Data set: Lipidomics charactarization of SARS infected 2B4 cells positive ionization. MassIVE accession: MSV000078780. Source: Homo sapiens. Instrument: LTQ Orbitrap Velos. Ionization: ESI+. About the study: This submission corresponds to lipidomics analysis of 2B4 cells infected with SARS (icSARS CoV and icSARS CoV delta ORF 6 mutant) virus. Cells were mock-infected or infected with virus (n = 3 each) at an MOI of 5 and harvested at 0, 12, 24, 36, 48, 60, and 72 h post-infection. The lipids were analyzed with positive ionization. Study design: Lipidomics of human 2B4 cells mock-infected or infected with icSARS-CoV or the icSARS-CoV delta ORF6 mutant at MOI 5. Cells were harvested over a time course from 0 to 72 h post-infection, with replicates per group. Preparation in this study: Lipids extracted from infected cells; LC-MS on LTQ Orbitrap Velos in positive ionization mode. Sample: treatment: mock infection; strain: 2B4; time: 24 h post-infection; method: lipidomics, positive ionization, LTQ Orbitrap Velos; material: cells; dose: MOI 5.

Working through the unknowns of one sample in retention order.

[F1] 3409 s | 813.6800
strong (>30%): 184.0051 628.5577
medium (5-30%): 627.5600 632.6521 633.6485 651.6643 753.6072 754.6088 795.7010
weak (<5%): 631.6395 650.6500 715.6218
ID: A weak lead: SM 42:2;O2, C47H93N2O6P, [M+H]+. This scan alone may not settle the call. Estimated probability 0.58.
Peak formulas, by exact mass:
- 633.6485 = C43H85O2+
- 753.6072 = C45H86O6P+ (C2H8N2 lost)

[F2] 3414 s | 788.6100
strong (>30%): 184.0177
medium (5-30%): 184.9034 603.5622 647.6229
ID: Ion formula probably C44H87NO8P+. This scan alone may not settle the call. Much of the strong signal is not assigned to this ion.

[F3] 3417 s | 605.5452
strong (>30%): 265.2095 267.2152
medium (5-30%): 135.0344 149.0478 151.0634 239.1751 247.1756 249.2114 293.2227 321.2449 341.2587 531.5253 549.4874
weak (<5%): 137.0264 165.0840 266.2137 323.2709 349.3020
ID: Composition C39H73O4+; not identified further. This scan alone may not settle the call.
